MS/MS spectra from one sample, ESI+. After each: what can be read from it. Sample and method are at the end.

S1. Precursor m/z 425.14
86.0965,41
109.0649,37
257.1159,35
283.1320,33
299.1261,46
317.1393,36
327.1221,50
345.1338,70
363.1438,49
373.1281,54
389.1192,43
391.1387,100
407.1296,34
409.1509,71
By mass alone: 109.0649 C7H9O+, 86.0965 C5H12N+. Commonly read as 86.0965 (leucine or isoleucine immonium), though other structures fit. tR 248 s.

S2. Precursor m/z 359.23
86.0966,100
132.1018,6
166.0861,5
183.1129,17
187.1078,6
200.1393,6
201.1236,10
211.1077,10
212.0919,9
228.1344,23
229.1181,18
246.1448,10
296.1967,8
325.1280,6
By mass alone: 132.1018 C6H14NO2+, 86.0966 C5H12N+. Commonly read as 86.0966 (leucine or isoleucine immonium), though other structures fit. tR 247 s.

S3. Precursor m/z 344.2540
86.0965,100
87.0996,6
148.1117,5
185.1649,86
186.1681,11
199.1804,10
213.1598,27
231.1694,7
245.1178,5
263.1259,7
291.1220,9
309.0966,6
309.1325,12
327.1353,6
By mass alone: 148.1117 C10H14N+, 86.0965 C5H12N+. Commonly read as 86.0965 (leucine or isoleucine immonium), though other structures fit. tR 242 s.

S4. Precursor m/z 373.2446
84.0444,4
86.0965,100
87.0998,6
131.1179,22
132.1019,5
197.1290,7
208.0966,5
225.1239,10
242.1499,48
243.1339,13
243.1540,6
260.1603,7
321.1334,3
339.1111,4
By mass alone: 131.1179 C6H15N2O+, 86.0965 C5H12N+. Commonly read as 86.0965 (leucine or isoleucine immonium), though other structures fit. tR 248 s.

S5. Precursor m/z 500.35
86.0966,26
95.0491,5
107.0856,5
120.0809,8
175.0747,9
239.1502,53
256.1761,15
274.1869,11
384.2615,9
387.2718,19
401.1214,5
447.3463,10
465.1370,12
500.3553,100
By mass alone: 120.0809 C8H10N+, 107.0856 C8H11+, 95.0491 C6H7O+, 86.0966 C5H12N+. Commonly read as 120.0809 (phenylalanine immonium), 86.0966 (leucine or isoleucine immonium), though other structures fit. tR 243 s.

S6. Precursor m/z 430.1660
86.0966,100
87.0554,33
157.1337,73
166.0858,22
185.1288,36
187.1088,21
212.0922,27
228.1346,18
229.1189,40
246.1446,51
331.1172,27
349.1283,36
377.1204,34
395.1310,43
By mass alone: 157.1337 C8H17N2O+, 87.0554 C3H7N2O+, 86.0966 C5H12N+. Commonly read as 86.0966 (leucine or isoleucine immonium), though other structures fit. tR 256 s.

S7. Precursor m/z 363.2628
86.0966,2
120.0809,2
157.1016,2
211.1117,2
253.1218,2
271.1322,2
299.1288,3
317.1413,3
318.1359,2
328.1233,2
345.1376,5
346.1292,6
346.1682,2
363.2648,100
By mass alone: 157.1016 C12H13+, 120.0809 C8H10N+, 86.0966 C5H12N+. Commonly read as 120.0809 (phenylalanine immonium), 86.0966 (leucine or isoleucine immonium), though other structures fit. tR 248 s.

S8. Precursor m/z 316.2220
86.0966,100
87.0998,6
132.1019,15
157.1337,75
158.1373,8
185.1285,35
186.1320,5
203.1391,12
By mass alone: 157.1337 C8H17N2O+, 132.1019 C6H14NO2+, 86.0966 C5H12N+. Commonly read as 86.0966 (leucine or isoleucine immonium), though other structures fit. tR 256 s.

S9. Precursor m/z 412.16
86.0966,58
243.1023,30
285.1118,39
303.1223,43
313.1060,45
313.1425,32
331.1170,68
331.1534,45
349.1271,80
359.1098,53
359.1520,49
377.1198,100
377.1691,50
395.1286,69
By mass alone: 86.0966 C5H12N+. Commonly read as 86.0966 (leucine or isoleucine immonium), though other structures fit. tR 243 s.

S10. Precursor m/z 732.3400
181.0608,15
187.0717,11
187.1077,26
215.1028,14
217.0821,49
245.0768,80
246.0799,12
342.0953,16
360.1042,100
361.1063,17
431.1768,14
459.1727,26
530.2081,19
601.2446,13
Unassigned. tR 247 s.

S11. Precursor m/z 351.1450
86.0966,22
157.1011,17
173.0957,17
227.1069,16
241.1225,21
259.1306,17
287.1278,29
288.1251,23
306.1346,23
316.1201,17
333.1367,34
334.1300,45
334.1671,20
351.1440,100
By mass alone: 157.1011 C12H13+, 86.0966 C5H12N+. Commonly read as 86.0966 (leucine or isoleucine immonium), though other structures fit. tR 245 s.

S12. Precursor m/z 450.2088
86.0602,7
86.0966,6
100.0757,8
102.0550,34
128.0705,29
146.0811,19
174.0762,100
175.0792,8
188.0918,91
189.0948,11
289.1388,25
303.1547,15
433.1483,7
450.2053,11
By mass alone: 146.0811 C6H12NO3+, 128.0705 C6H10NO2+, 102.0550 C4H8NO2+, 100.0757 C5H10NO+, 86.0602 C4H8NO+. tR 256 s.

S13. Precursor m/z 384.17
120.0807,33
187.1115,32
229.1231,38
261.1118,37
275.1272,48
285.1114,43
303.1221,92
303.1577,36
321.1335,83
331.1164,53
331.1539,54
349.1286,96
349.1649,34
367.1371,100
Reads as calcium adduct ion (CaC18H29N2O3Na+). (p = 0.63). tR 259 s.

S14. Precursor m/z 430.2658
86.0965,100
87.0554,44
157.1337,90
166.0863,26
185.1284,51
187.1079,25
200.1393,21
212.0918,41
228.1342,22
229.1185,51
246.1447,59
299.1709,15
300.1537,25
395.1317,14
By mass alone: 157.1337 C8H17N2O+, 87.0554 C3H7N2O+, 86.0965 C5H12N+. Commonly read as 86.0965 (leucine or isoleucine immonium), though other structures fit. tR 259 s.

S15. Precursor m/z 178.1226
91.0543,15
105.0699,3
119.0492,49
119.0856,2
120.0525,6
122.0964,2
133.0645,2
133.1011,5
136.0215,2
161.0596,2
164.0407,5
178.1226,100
By mass alone: 133.1011 C10H13+, 105.0699 C8H9+, 91.0543 C7H7+. Commonly read as 91.0543 (benzyl or tropylium), though other structures fit. tR 258 s.

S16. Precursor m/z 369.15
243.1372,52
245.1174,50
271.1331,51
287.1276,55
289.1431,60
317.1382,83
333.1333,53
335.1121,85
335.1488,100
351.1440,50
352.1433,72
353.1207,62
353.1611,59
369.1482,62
Reads as metal adduct ion. (p = 0.51). tR 260 s.

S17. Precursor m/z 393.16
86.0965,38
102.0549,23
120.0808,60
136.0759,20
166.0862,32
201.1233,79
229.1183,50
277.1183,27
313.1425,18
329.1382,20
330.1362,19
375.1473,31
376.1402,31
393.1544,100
By mass alone: 136.0759 C8H10NO+, 120.0808 C8H10N+, 102.0549 C4H8NO2+, 86.0965 C5H12N+. Commonly read as 136.0759 (tyrosine immonium), 120.0808 (phenylalanine immonium), 86.0965 (leucine or isoleucine immonium), though other structures fit. tR 240 s.

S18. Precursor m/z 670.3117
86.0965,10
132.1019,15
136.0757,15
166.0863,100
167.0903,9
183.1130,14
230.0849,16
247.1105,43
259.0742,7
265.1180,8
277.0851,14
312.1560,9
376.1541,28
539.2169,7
By mass alone: 136.0757 C8H10NO+, 132.1019 C6H14NO2+, 86.0965 C5H12N+. Commonly read as 136.0757 (tyrosine immonium), though other structures fit. tR 258 s.

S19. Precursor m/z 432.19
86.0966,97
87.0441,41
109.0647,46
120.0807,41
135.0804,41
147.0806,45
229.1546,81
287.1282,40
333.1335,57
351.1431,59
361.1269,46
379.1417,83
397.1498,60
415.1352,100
By mass alone: 135.0804 C9H11O+, 120.0807 C8H10N+, 109.0647 C7H9O+, 87.0441 C4H7O2+, 86.0966 C5H12N+. Commonly read as 120.0807 (phenylalanine immonium), 86.0966 (leucine or isoleucine immonium), though other structures fit. tR 252 s.

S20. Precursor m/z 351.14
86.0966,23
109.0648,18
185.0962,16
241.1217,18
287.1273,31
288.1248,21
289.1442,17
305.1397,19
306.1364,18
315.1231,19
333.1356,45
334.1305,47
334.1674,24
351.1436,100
By mass alone: 109.0648 C7H9O+, 86.0966 C5H12N+. Commonly read as 86.0966 (leucine or isoleucine immonium), though other structures fit. tR 251 s.

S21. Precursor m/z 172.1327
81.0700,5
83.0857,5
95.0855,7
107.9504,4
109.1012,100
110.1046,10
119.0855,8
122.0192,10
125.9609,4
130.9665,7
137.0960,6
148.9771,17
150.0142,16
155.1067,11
By mass alone: 155.1067 C9H15O2+, 109.1012 C8H13+, 95.0855 C7H11+, 83.0857 C6H11+. tR 251 s.

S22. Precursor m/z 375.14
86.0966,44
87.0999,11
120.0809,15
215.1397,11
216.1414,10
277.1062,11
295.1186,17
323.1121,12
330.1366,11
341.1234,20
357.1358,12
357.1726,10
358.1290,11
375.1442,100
By mass alone: 120.0809 C8H10N+, 86.0966 C5H12N+. Commonly read as 120.0809 (phenylalanine immonium), 86.0966 (leucine or isoleucine immonium), though other structures fit. tR 254 s.

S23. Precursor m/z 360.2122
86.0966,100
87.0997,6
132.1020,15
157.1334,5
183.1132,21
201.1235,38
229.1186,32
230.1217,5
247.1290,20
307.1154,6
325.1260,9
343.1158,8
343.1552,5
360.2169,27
By mass alone: 157.1334 C8H17N2O+, 132.1020 C6H14NO2+, 86.0966 C5H12N+. Commonly read as 86.0966 (leucine or isoleucine immonium), though other structures fit. tR 255 s.

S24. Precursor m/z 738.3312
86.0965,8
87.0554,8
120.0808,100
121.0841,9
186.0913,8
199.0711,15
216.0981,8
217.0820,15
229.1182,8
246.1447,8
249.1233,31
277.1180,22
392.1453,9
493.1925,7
By mass alone: 120.0808 C8H10N+, 87.0554 C3H7N2O+, 86.0965 C5H12N+. Commonly read as 120.0808 (phenylalanine immonium), though other structures fit. tR 241 s.

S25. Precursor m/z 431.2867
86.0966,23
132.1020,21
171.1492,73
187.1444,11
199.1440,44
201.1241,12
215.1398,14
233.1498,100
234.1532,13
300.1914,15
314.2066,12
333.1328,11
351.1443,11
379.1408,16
By mass alone: 171.1492 C9H19N2O+, 132.1020 C6H14NO2+, 86.0966 C5H12N+. Commonly read as 86.0966 (leucine or isoleucine immonium), though other structures fit. tR 248 s.

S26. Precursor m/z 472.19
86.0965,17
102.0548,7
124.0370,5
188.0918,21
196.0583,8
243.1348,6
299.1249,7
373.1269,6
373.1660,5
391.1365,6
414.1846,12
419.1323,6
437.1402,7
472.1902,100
By mass alone: 102.0548 C4H8NO2+, 86.0965 C5H12N+. Commonly read as 86.0965 (leucine or isoleucine immonium), though other structures fit. tR 254 s.

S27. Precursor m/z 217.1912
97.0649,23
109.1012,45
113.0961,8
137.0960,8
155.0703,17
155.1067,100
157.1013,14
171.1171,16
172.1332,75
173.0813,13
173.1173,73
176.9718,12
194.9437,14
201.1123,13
By mass alone: 172.1332 C9H18NO2+, 113.0961 C7H13O+, 109.1012 C8H13+. tR 253 s.

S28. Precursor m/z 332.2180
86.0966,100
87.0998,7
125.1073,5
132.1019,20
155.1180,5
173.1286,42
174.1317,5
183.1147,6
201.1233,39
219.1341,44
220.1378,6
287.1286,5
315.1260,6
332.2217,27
By mass alone: 173.1286 C8H17N2O2+, 155.1180 C8H15N2O+, 132.1019 C6H14NO2+, 125.1073 C7H13N2+, 86.0966 C5H12N+. Commonly read as 86.0966 (leucine or isoleucine immonium), though other structures fit. tR 256 s.

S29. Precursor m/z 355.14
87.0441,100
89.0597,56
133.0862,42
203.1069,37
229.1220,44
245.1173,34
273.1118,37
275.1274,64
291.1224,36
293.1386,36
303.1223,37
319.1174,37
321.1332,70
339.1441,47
Reads as calcium adduct ion (CaC14H28O6Na+). (p = 0.70). tR 248 s.

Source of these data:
Source given for the study: environmental samples
Instrument: Q Exactive
Preparation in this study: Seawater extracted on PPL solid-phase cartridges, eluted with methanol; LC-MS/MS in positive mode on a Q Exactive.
Sample: material: seawater dissolved organic matter; extract: PPL solid-phase extraction; method: positive mode
Title: Marine DOM Hawaii K-Bay Survey
